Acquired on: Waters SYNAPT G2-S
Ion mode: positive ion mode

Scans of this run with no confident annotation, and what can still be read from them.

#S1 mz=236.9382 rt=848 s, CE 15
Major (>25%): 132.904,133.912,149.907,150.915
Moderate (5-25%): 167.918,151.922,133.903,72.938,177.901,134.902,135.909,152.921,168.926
Likely inorganic or metal-containing ion. Estimated probability 0.80.

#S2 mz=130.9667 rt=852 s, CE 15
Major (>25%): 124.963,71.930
Likely inorganic or metal-containing ion. This scan alone may not settle the call. Estimated probability 0.78.

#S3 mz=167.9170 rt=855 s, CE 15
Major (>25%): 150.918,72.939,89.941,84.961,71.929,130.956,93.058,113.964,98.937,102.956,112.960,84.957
Likely inorganic or metal-containing ion. This scan alone may not settle the call. Estimated probability 0.78.

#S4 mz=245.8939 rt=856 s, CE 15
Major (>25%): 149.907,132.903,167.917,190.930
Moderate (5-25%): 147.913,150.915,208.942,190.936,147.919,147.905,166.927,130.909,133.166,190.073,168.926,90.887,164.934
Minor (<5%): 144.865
Likely inorganic or metal-containing ion. Estimated probability 0.80.

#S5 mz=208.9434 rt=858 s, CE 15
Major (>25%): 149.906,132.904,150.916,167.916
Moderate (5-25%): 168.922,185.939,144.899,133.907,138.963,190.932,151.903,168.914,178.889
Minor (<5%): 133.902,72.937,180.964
Likely inorganic or metal-containing ion. Estimated probability 0.80.

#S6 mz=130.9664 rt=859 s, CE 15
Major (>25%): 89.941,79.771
Likely inorganic or metal-containing ion. This scan alone may not settle the call. Estimated probability 0.78.

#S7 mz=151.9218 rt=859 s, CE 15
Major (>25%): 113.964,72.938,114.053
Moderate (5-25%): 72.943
Likely inorganic or metal-containing ion. Estimated probability 0.80.

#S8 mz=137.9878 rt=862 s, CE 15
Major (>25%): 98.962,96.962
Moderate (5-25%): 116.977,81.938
Likely inorganic or metal-containing ion. Estimated probability 0.80.

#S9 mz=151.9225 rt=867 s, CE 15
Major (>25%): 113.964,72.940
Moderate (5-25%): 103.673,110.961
Likely inorganic or metal-containing ion. This scan alone may not settle the call. Estimated probability 0.78.

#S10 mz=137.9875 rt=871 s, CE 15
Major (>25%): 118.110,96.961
Likely inorganic or metal-containing ion. This scan alone may not settle the call. Estimated probability 0.78.

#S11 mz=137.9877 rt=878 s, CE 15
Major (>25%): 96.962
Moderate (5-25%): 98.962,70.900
Likely inorganic or metal-containing ion. Estimated probability 0.80.

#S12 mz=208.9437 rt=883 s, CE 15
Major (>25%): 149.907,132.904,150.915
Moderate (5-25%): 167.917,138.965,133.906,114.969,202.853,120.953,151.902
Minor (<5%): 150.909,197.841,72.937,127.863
Likely inorganic or metal-containing ion. Estimated probability 0.80.

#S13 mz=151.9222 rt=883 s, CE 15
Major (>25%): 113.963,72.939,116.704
Likely inorganic or metal-containing ion. This scan alone may not settle the call. Estimated probability 0.76.

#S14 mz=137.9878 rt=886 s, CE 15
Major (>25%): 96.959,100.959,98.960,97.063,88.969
Likely inorganic or metal-containing ion. This scan alone may not settle the call. Estimated probability 0.78.

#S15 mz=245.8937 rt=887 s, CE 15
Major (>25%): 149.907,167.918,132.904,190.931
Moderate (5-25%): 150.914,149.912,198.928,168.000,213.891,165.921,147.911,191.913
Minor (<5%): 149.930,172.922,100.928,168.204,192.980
Likely inorganic or metal-containing ion. Estimated probability 0.80.

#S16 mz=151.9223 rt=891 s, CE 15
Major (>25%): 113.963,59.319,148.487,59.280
Likely inorganic or metal-containing ion. This scan alone may not settle the call. Estimated probability 0.78.

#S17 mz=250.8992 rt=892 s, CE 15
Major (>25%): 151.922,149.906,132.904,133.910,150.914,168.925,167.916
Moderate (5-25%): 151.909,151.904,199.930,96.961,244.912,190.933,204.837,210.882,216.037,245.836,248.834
Likely inorganic or metal-containing ion. This scan alone may not settle the call. Estimated probability 0.78.

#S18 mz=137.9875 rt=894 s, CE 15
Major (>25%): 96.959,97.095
Likely inorganic or metal-containing ion. This scan alone may not settle the call. Estimated probability 0.78.

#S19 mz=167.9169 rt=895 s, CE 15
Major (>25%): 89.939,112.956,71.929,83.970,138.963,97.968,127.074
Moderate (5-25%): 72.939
Likely inorganic or metal-containing ion. Estimated probability 0.80.

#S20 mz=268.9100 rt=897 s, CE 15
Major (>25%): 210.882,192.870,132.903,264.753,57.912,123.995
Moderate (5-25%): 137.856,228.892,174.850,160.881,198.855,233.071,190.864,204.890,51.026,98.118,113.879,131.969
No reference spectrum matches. Formula: undetermined. Precursor loses C6H6 to 190.864.

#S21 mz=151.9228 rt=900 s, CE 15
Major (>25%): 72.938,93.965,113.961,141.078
Likely inorganic or metal-containing ion. This scan alone may not settle the call. Estimated probability 0.78.
